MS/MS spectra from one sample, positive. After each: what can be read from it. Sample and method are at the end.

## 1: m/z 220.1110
65.0384/3.38 "C5H5+";92.0495/27.73 "C6H6N+";93.0532/3.33;102.0457/1.84;115.0538/26.86 "C9H7+";116.0595/5.41;128.0614/23.52;142.0643/13.94 "C10H8N+ (*N=C1CC=Cc2ccccc21)";143.0722/27.88;144.0741/2.23;205.0858/2.43;220.1102/100.00 "C16H14N+ precursor"
Interpretation: [M+H]+ of C16H13N, probably N-phenyl-2H-naphthalen-1-imine, C1=Cc2ccccc2C(=Nc2ccccc2)C1. Likely class: Naphthalenes. (p = 0.72). Retention time: 9.6 min.
Candidates for C16H13N [M+H]+, with the chance of each: 72% N-phenyl-2H-naphthalen-1-imine, C1=Cc2ccccc2C(=Nc2ccccc2)C1; 6% N-phenyl-1H-naphthalen-2-imine, C1=Cc2ccccc2CC1=Nc1ccccc1; 22% none of these

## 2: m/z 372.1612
117.0573/3.23;119.0723/3.72;124.0212/17.09 "C6H6NS+";132.0801/100.00 "C9H10N+";133.0839/5.54;136.0211/7.94 "C7H6NS+";137.0049/19.69 "C7H5OS+";148.0214/2.23;149.0595/6.93 "C9H9O2+";150.0360/2.74;169.0307/6.70 "C8H9O2S+";175.1348/74.90;176.1380/7.20;178.0315/6.11 "C9H8NOS+";206.0987/57.13 "C12H16NS+";207.1022/4.46;272.0723/4.21 "C15H14NO2S+";290.0842/2.30;372.1615/12.20 "C21H26NO3S+ precursor"
Interpretation: Ion C21H26NO3S+, likely [M+H]+ of C21H25NO3S; structure open. (p = 0.86). Retention time: 9.5 min.

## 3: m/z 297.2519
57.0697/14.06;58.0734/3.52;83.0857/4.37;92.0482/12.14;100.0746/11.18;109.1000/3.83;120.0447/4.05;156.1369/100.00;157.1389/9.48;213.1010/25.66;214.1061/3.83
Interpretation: Candidate ion formulas, none certain: C17H33N2O2+, score 0.79. If right, neutral C17H32N2O2, [M+H]+. Under C17H33N2O2+: fragments: 156.1369 C9H18NO+, 100.0746 C5H10NO+, 92.0482 C6H6N+, 83.0857 C6H11+, 57.0697 C4H9+. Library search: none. Retention time: 9.5 min.

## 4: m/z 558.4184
57.0693/5.39 "C4H9+";71.0850/8.00 "C5H11+";85.1009/15.99 "C6H13+";87.0436/3.53;89.0596/100.00 "C4H9O2+";127.1488/3.81;133.0847/53.37 "C6H13O3+";164.0676/3.81;171.1727/6.51 "C11H23O+";177.1119/22.02 "C8H17O4+";215.2023/10.41;221.1380/5.39 "C10H21O5+";259.2256/12.83 "C15H31O3+";415.2530/6.04 "C18H39O10+";541.3909/57.23 "C27H57O10+ (NH3 lost)";542.3951/15.25;558.4187/85.06 "C27H60NO10+ precursor"
Interpretation: Tentatively CCCCCCCCCOCCOCCOCCOCCOCCOCCOCCOCCOCCO (C27H56O10, [M+NH4]+). Likely class: Organooxygen compounds. (p = 0.53). Retention time: 9.4 min.
Candidates for C27H56O10 [M+NH4]+, with the chance of each: 53% CCCCCCCCCOCCOCCOCCOCCOCCOCCOCCOCCOCCO; 47% none of these

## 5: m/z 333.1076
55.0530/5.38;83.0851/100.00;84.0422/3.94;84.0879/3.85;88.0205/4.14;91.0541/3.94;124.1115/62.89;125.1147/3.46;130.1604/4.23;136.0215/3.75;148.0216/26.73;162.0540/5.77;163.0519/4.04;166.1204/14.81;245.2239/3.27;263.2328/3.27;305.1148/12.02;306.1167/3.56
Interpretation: Small ions: 124.1115 C8H14N+, 83.0851 C6H11+, 55.0530 C4H7+. No confident formula. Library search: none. Retention time: 9.6 min.

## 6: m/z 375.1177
57.0691/7.62 "C4H9+";83.0848/36.11 "C6H11+";110.0958/22.55 "C7H12N+";116.0158/6.23 "C4H6NOS+";116.0517/7.32 "C5H10NS+";119.0589/21.86 "C7H7N2+";120.0437/61.33;121.0468/4.65;126.0555/10.39 "C6H8NO2+";136.0223/6.63;148.0210/100.00 "C8H6NS+";149.0247/7.81;156.1403/10.09;182.0076/10.28 "C8H8NS2+";191.9917/4.55 "C9H6NS2+";195.0377/4.06;224.0180/35.62 "C10H10NOS2+";251.0276/5.44 "C11H11N2OS2+";276.0128/31.64 "C13H10NO2S2+ (C6H13N lost)";278.0105/5.74;333.1075/22.66 "C17H21N2OS2+ (C2H2O lost)";375.1176/18.20 "C19H23N2O2S2+ precursor"
Interpretation: Best ion formula, uncertain: C19H23N2O2S2+. (p = 0.51). Retention time: 9.6 min.

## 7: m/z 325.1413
105.0329/10.28 "C7H5O+";152.0612/21.24;165.0690/19.95 "C13H9+";166.0762/7.66;167.0845/45.61 "C13H11+";168.0879/3.53;176.0607/5.13;177.0687/26.88 "C14H9+";178.0764/48.63;179.0827/9.35;194.0715/7.67;195.0791/12.68 "C14H11O+";205.0739/7.13;223.0742/52.98 "C15H11O2+";224.0778/4.34;233.0580/5.68;251.0688/100.00 "C16H11O3+ (C4H10O lost)";252.0719/14.25;279.0996/15.95 "C18H15O3+ (C2H6O lost)";280.1027/2.06
Interpretation: Ion C20H21O4+, likely [M+H]+ of C20H20O4; structure open. (p = 0.88). Retention time: 9.4 min.

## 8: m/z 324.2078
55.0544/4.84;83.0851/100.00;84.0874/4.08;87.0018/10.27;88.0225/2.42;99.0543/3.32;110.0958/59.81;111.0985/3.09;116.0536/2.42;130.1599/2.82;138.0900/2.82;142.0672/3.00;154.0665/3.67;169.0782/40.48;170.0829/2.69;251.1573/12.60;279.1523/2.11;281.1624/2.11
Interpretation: Small ions: 110.0958 C7H12N+, 83.0851 C6H11+. Candidate ion formulas, none certain: C17H30N3OS+, score 0.29. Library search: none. Retention time: 9.7 min.

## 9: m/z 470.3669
45.0329/5.71 "C2H5O+";71.0842/7.88 "C5H11+";85.1005/10.85 "C6H13+";89.0588/60.69 "C4H9O2+";90.0629/3.24;117.0908/4.04 "C6H13O2+";127.1487/4.00 "C9H19+";133.0850/64.55 "C6H13O3+";171.1737/10.82 "C11H23O+";177.1108/29.64 "C8H17O4+";178.1149/2.87;215.1990/22.60 "C13H27O2+";221.1359/7.34 "C10H21O5+";239.1463/2.80;259.2245/15.19;283.1741/3.04;327.1992/30.54 "C14H31O8+";328.2047/5.07;409.3177/3.10;453.3392/100.00 "C23H49O8+ (NH3 lost)";454.3423/16.42;470.3649/14.05 "C23H52NO8+ precursor"
Interpretation: Tentatively CCCCCCCCCOCCOCCOCCOCCOCCOCCOCCO (C23H48O8, [M+NH4]+). Likely class: Organooxygen compounds. (p = 0.53). Retention time: 9.4 min.
Candidates for C23H48O8 [M+NH4]+, with the chance of each: 53% CCCCCCCCCOCCOCCOCCOCCOCCOCCOCCO; 47% none of these

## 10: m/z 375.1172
55.0529/3.64;57.0697/3.86;83.0852/23.73 "C6H11+";92.0482/6.26 "C6H6N+";104.0494/4.73 "C7H6N+";110.0959/15.43 "C7H12N+";116.0166/7.64 "C4H6NOS+";119.0598/34.86 "C7H7N2+";120.0437/100.00;121.0487/7.79;126.0551/9.97 "C6H8NO2+";136.0195/3.78;148.0211/87.40 "C8H6NS+";156.1382/16.52 "C9H18NO+";167.9966/4.37;182.0094/14.77 "C8H8NS2+";224.0178/34.57 "C10H10NOS2+";251.0278/4.51 "C11H11N2OS2+";266.0294/3.86;276.0129/29.54 "C13H10NO2S2+ (C6H13N lost)";333.1083/13.39 "C17H21N2OS2+ (C2H2O lost)";375.1171/15.06 "C19H23N2O2S2+ precursor"
Interpretation: Best ion formula, uncertain: C19H23N2O2S2+. (p = 0.51). Retention time: 9.6 min.

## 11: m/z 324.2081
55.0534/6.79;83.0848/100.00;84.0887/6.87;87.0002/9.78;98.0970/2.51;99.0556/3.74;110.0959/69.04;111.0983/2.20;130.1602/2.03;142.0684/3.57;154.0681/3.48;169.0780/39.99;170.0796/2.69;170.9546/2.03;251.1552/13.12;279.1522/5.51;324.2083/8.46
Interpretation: Candidate ion formulas, none certain: C17H30N3OS+, score 0.73. If right, neutral C17H29N3OS, [M+H]+. Under C17H30N3OS+: fragments: 279.1522 C15H23N2OS+, 251.1552 C14H23N2S+, 169.0780 C8H13N2S+, 110.0959 C7H12N+, 87.0002 C2H3N2S+, 83.0848 C6H11+, 55.0534 C4H7+. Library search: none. Retention time: 9.7 min.

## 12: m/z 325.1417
89.0377/2.11;105.0330/8.15 "C7H5O+";152.0609/18.03;165.0684/15.86 "C13H9+";166.0757/6.42;167.0843/42.26 "C13H11+";168.0875/3.36;176.0611/3.79;177.0686/23.01 "C14H9+";178.0763/43.70;179.0829/9.46;194.0714/6.06;195.0794/11.51 "C14H11O+";205.0736/6.14;223.0738/52.64 "C15H11O2+";224.0775/4.54;233.0580/5.27;251.0686/100.00 "C16H11O3+ (C4H10O lost)";252.0718/12.20;279.0992/14.54 "C18H15O3+ (C2H6O lost)";280.1035/2.01
Interpretation: Ion C20H21O4+, likely [M+H]+ of C20H20O4; structure open. (p = 0.89). Retention time: 9.5 min.

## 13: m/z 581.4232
57.0330/4.69 "C3H5O+";59.0486/2.49;99.0797/18.86 "C6H11O+";101.0954/2.41;115.0756/6.87 "C6H11O2+";117.0903/5.43 "C6H13O2+";120.0432/5.53;157.1215/100.00 "C9H17O2+";158.1251/4.71;175.1320/4.71 "C9H19O3+";215.1627/13.37 "C12H23O3+";446.3597/5.28
Interpretation: Ion C30H61O10+, likely [M+H]+ of C30H60O10; structure open. Likely class: Organooxygen compounds. (p = 0.84). Retention time: 9.6 min.
Candidates, with the chance of each: 13% C=CCOCC(C)OCC(C)OCC(C)OCC(C)OCC(C)OCC(C)OCC(C)OCC(C)OCC(C)O as [M+H]+ (in silico); 4% C=CCOC(C)COC(C)COC(C)COC(C)COC(C)COC(C)COC(C)COC(C)COC(C)CO as [M+H]+ (in silico); 3% PPG (10), CC(O)COC(C)COC(C)COC(C)COC(C)COC(C)COC(C)COC(C)COC(C)COC(C)CO as [M+H-H2O]+; 80% none of these

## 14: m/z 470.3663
45.0336/7.68 "C2H5O+";71.0850/10.56 "C5H11+";85.1005/9.12 "C6H13+";89.0592/84.38 "C4H9O2+";95.0854/3.65;100.1117/3.45;107.0691/4.32 "C4H11O3+";120.0435/7.68;127.1477/8.35 "C9H19+";131.0891/3.65;133.0852/77.83 "C6H13O3+";164.0721/4.13;171.1729/8.35 "C11H23O+";177.1105/37.52 "C8H17O4+";215.1974/18.52;221.1359/7.29 "C10H21O5+";259.2227/17.37;283.1726/6.05 "C12H27O7+";327.1982/36.84 "C14H31O8+";453.3385/100.00 "C23H49O8+ (NH3 lost)";454.3451/11.04;470.3649/7.97 "C23H52NO8+ precursor"
Interpretation: Tentatively CCCCCCCCCOCCOCCOCCOCCOCCOCCOCCO (C23H48O8, [M+NH4]+). Likely class: Organooxygen compounds. (p = 0.52). Retention time: 9.4 min.
Candidates for C23H48O8 [M+NH4]+, with the chance of each: 52% CCCCCCCCCOCCOCCOCCOCCOCCOCCOCCO; 48% none of these

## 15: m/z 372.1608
83.0850/8.42 "C6H11+";93.0565/3.62;110.0977/4.02;117.0600/4.11;120.0430/5.58;124.0210/21.64 "C6H6NS+";132.0800/100.00 "C9H10N+";133.0868/6.66;136.0217/11.85 "C7H6NS+";137.0053/23.80 "C7H5OS+";146.0965/3.92;148.0203/27.51 "C8H6NS+";149.0601/9.41 "C9H9O2+";150.0354/3.72;169.0328/4.02;175.1350/74.51;176.1389/8.91;206.0981/89.31 "C12H16NS+";224.0149/7.15;272.0703/6.27 "C15H14NO2S+";290.0875/4.11;333.1055/6.85
Interpretation: Ion C21H26NO3S+, likely [M+H]+ of C21H25NO3S; structure open. (p = 0.85). Retention time: 9.5 min.

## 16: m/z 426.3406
45.0337/5.24 "C2H5O+";57.0712/3.37;71.0851/7.32 "C5H11+";83.0887/3.09;85.1010/13.12 "C6H13+";89.0590/77.34 "C4H9O2+";95.0846/3.09;119.0852/6.17 "C9H11+";127.1480/8.03 "C9H19+";133.0856/95.75 "C6H13O3+";171.1738/13.64 "C11H23O+";177.1123/45.97 "C8H17O4+";215.1995/20.15 "C13H27O2+";221.1402/4.95;230.0970/5.81;239.1480/5.60 "C10H23O6+";258.0901/12.34;259.2256/11.62;283.1738/68.36 "C12H27O7+";409.3148/100.00 "C21H45O7+ (NH3 lost)";410.3162/16.36;426.3470/4.59
Interpretation: Tentatively CCCCCCCCCOCCOCCOCCOCCOCCOCCO (C21H44O7, [M+NH4]+). Likely class: Organooxygen compounds. (p = 0.63). Retention time: 9.4 min.
Candidates for C21H44O7 [M+NH4]+, with the chance of each: 63% CCCCCCCCCOCCOCCOCCOCCOCCOCCO; 37% none of these

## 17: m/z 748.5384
45.0330/4.07 "C2H5O+";71.0851/5.20 "C5H11+";73.0637/3.74;83.0843/2.75;85.1002/14.37 "C6H13+";87.0432/8.37 "C4H7O2+";89.0589/100.00 "C4H9O2+";90.0609/3.00;117.0903/7.18 "C6H13O2+";133.0851/54.30 "C6H13O3+";134.0889/3.14;141.1648/3.77;177.1114/12.74 "C8H17O4+";748.5385/38.45 "C36H78NO14+ precursor"
Interpretation: Tentatively CCCCCCCCCCOCCOCCOCCOCCOCCOCCOCCOCCOCCOCCOCCOCCOCCO or a related isomer (C36H74O14, [M+NH4]+). Likely class: Organooxygen compounds. (p = 0.60). Retention time: 9.7 min.
Candidates for C36H74O14 [M+NH4]+, with the chance of each: 60% CCCCCCCCCCOCCOCCOCCOCCOCCOCCOCCOCCOCCOCCOCCOCCOCCO; 40% none of these

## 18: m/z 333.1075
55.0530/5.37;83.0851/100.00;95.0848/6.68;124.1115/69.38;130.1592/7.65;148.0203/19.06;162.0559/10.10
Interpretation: Small ions: 130.1592 C8H20N+, 124.1115 C8H14N+, 95.0848 C7H11+, 83.0851 C6H11+, 55.0530 C4H7+. No confident formula. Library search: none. Retention time: 9.7 min.

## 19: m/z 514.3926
45.0331/3.52;57.0701/2.75;71.0851/7.30 "C5H11+";85.1002/11.04 "C6H13+";87.0437/5.41 "C4H7O2+";89.0592/73.14 "C4H9O2+";100.1116/3.61;117.0903/2.79;120.0432/2.96;127.1485/3.74;133.0856/55.57 "C6H13O3+";171.1730/7.48 "C11H23O+";177.1114/31.84 "C8H17O4+";178.1135/2.66;215.2003/17.31 "C13H27O2+";221.1367/9.15 "C10H21O5+";259.2245/14.56 "C15H31O3+";283.1753/3.61;371.2261/22.12 "C16H35O9+";497.3664/100.00 "C25H53O9+ (NH3 lost)";498.3705/17.99;514.3934/62.45 "C25H56NO9+ precursor"
Interpretation: Tentatively CCCCCCCCCOCCOCCOCCOCCOCCOCCOCCOCCO (C25H52O9, [M+NH4]+). (p = 0.53). Retention time: 9.4 min.
Candidates for C25H52O9 [M+NH4]+, with the chance of each: 53% CCCCCCCCCOCCOCCOCCOCCOCCOCCOCCOCCO; 47% none of these

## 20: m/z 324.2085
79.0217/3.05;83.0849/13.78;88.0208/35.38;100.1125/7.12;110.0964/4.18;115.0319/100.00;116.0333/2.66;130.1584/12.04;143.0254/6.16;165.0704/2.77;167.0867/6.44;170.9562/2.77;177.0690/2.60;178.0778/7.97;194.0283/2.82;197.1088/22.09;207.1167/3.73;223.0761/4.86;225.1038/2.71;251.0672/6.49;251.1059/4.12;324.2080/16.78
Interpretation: Small ions: 130.1584 C8H20N+, 100.1125 C6H14N+, 83.0849 C6H11+. Candidate ion formulas, none certain: C17H30N3OS+, score 0.28. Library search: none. Retention time: 9.6 min.

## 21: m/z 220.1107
65.0378/3.46 "C5H5+";92.0487/25.85 "C6H6N+";93.0554/5.69;102.0469/1.41;115.0536/32.13 "C9H7+";116.0600/7.45;128.0612/34.20;129.0657/1.41;142.0637/16.75 "C10H8N+ (*N=C1CC=Cc2ccccc21)";143.0714/39.33;144.0748/3.39;165.9320/1.38;202.0744/2.68;204.0786/2.53 "C15H10N+ (CH4 lost)";205.0898/3.02;220.1105/100.00 "C16H14N+ precursor"
Interpretation: [M+H]+ of C16H13N, probably N-phenyl-2H-naphthalen-1-imine, C1=Cc2ccccc2C(=Nc2ccccc2)C1. Likely class: Naphthalenes. (p = 0.72). Retention time: 9.6 min.
Candidates for C16H13N [M+H]+, with the chance of each: 72% N-phenyl-2H-naphthalen-1-imine, C1=Cc2ccccc2C(=Nc2ccccc2)C1; 6% N-phenyl-1H-naphthalen-2-imine, C1=Cc2ccccc2CC1=Nc1ccccc1; 22% none of these

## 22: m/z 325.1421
88.0209/39.65;100.1117/6.85;105.0329/9.34 "C7H5O+";115.0317/100.00;152.0613/18.93;165.0688/21.90 "C13H9+";166.0762/8.77;167.0843/37.35 "C13H11+";176.0611/10.05;177.0684/27.66 "C14H9+";178.0764/74.22;179.0839/55.18 "C14H11+";194.0713/8.22;195.0788/16.14 "C14H11O+";197.1094/25.76;205.0666/11.25;207.1153/11.72 "C16H15+";223.0739/87.70 "C15H11O2+";224.0766/9.07;233.0581/49.49;251.0686/38.77 "C16H11O3+ (C4H10O lost)";251.1048/43.16 "C17H15O2+ (C3H6O2 lost)"
Interpretation: The ion is C20H21O4+. (p = 1.00). Retention time: 9.5 min.

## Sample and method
Acquired on: ESI-qQTOF Impact II
Run details: medium: A1 medium; run type: medium control
Study: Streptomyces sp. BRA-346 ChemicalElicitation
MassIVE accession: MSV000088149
